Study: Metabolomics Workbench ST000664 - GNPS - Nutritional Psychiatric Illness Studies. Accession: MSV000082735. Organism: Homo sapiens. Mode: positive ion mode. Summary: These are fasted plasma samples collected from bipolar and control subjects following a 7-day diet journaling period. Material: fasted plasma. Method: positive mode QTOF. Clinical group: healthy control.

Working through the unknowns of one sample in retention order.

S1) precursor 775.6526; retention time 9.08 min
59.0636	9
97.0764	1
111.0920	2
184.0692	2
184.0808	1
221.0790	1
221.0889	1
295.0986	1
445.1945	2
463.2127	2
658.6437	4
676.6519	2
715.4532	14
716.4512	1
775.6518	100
Small ions: 111.0920 C6H11N2+, 97.0764 C5H9N2+.

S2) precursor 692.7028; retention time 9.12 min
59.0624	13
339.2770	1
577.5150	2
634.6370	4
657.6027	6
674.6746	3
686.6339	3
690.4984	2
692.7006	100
Reads as inorganic or metal-containing ion. Confidence 0.65.

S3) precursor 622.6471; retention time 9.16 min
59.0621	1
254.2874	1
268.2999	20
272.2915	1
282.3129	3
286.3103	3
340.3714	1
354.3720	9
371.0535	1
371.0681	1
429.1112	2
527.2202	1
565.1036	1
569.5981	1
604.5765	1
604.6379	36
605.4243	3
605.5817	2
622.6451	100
Formula candidates: C41H84NO2+ (score 0.96, explains 52%). If right, neutral C41H83NO2, [M+H]+. If C41H84NO2+: peaks explained: 604.6379 C41H82NO+, 354.3720 C23H48NO+, 286.3103 C18H40NO+, 268.2999 C18H38N+.

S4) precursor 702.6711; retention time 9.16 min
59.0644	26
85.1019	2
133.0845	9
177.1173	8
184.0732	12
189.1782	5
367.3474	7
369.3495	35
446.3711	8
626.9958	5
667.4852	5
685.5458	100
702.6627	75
Ion formula probably C46H88NO3+. A better scan would help confirm this.

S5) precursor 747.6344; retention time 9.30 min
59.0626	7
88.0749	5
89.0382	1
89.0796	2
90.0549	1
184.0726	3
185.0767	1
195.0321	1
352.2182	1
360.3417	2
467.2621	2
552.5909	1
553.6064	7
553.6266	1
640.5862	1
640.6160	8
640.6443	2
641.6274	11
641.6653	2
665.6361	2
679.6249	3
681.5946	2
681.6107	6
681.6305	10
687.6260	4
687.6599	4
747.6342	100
Ion formula probably C42H88N2O6P+.

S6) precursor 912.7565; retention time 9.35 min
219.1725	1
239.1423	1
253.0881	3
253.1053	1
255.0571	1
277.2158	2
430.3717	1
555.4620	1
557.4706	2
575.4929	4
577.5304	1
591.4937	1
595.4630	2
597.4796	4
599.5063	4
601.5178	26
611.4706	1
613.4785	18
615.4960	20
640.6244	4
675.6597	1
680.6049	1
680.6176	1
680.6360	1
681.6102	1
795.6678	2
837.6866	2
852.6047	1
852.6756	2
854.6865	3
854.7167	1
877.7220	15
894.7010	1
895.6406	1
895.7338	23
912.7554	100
Losses from the precursor: NH3 to 895.7338, H2O + NH3 to 877.7220. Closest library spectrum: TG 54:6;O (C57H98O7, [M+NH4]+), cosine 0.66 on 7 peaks; too weak to name it. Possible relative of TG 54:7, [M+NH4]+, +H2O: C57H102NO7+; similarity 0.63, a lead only.

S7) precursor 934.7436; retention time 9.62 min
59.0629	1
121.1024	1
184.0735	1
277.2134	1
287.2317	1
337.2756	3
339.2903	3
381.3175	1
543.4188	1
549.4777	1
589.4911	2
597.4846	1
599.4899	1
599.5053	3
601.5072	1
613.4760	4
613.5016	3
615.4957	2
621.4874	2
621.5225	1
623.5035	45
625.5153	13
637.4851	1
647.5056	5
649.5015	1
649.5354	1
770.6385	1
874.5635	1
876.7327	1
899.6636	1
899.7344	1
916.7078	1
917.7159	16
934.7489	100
Ion C59H100NO7+, likely [M+NH4]+ of C59H96O7; structure open. Likely class: Glycerolipids. Confidence 0.88.
Assigned peaks: 337.2756 = C21H37O3+ | 339.2903 = C21H39O3+ | 599.5053 = C39H67O4+ | 623.5035 = C41H67O4+ | 647.5056 = C43H67O4+ | 934.7489 = C59H100NO7+ (precursor)

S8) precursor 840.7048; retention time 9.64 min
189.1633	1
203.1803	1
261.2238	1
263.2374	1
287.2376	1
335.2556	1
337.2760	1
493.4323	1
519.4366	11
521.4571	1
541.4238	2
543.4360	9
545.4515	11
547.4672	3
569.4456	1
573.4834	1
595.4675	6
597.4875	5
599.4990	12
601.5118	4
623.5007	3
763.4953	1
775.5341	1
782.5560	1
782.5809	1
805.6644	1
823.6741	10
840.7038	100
Composition C53H94NO6+; not identified further. A better scan would help confirm this.

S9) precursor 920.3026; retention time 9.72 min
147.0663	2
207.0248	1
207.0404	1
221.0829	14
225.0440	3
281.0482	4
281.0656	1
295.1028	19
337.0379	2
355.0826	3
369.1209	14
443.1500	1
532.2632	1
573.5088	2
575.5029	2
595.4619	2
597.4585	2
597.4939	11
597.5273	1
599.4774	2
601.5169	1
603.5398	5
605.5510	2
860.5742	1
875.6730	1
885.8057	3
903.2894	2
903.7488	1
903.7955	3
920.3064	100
Reads as siloxane background ion. A better scan would help confirm this. Confidence 0.93.

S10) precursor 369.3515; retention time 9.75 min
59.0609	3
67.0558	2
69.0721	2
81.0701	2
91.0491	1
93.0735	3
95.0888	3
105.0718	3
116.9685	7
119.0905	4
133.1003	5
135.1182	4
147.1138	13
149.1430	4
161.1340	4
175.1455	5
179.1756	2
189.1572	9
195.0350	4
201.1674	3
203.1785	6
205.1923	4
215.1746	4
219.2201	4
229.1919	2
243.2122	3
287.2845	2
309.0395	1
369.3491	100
Small ions: 81.0701 C6H9+, 59.0609 C2H7N2+.

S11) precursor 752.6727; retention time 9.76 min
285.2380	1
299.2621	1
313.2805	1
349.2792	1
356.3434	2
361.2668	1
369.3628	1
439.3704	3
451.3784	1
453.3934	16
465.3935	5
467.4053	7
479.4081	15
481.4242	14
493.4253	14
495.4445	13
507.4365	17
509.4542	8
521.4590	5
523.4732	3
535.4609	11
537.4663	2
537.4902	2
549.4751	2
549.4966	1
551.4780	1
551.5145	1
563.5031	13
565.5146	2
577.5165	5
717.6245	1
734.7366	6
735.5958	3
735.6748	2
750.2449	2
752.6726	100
Composition C46H90NO6+; not identified further. Likely class: Glycerolipids. Confidence 1.00.
Assigned peaks: 356.3434 = C26H44+• | 451.3784 = C28H51O4+ | 453.3934 = C28H53O4+ | 465.3935 = C29H53O4+ | 479.4081 = C30H55O4+ | 481.4242 = C30H57O4+ | 493.4253 = C31H57O4+ | 521.4590 = C33H61O4+ | 523.4732 = C33H63O4+ | 535.4609 = C33H61NO4+• | 537.4902 = C34H65O4+ | 549.4751 = C34H63NO4+• | 563.5031 = C36H67O4+ loss of C10H23NO2 | 752.6726 = C46H90NO6+ (precursor)

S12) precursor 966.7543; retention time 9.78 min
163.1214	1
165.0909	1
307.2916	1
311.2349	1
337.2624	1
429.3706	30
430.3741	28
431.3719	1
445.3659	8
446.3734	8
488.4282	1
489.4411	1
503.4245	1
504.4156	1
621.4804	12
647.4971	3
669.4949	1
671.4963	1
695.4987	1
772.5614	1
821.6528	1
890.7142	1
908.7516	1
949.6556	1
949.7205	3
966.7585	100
Composition C63H100NO6+; not identified further. A better scan would help confirm this.

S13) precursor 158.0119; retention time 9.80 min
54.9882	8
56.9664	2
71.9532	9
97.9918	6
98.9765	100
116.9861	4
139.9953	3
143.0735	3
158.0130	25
Reads as inorganic or metal-containing ion. Confidence 0.80.

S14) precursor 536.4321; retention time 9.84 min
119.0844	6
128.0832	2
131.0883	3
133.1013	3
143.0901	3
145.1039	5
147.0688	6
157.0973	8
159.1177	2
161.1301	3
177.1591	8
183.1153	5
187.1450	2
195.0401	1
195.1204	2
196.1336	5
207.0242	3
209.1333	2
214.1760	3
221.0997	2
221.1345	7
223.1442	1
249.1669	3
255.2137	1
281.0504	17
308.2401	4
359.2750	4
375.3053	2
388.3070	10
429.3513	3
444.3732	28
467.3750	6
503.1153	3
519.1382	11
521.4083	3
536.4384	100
Small ions: 159.1177 C12H15+, 133.1013 C10H13+.

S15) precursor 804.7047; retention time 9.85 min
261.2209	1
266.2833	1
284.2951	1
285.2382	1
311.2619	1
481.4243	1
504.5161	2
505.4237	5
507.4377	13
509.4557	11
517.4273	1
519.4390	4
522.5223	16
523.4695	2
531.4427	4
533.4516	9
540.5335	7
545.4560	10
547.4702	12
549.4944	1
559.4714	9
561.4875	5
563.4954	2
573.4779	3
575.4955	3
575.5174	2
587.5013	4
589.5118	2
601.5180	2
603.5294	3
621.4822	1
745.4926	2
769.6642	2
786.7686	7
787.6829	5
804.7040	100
Composition C50H94NO6+; not identified further. Likely class: Glycerolipids. Confidence 0.98.
Assigned peaks: 261.2209 = C18H29O+ | 266.2833 = C18H36N+ | 284.2951 = C18H38NO+ | 481.4243 = C30H57O4+ | 504.5161 = C34H66NO+ | 505.4237 = C32H57O4+ | 509.4557 = C32H61O4+ | 517.4273 = C33H57O4+ | 519.4390 = C33H59O4+ | 531.4427 = C34H59O4+ | 540.5335 = C34H70NO3+ | 545.4560 = C35H61O4+ | 547.4702 = C35H63O4+ | 559.4714 = C36H63O4+ | 561.4875 = C36H65O4+ | 573.4779 = C36H63NO4+• | 587.5013 = C38H67O4+ | 601.5180 = C39H69O4+ | 787.6829 = C50H91O6+ loss of NH3 | 804.7040 = C50H94NO6+ (precursor)
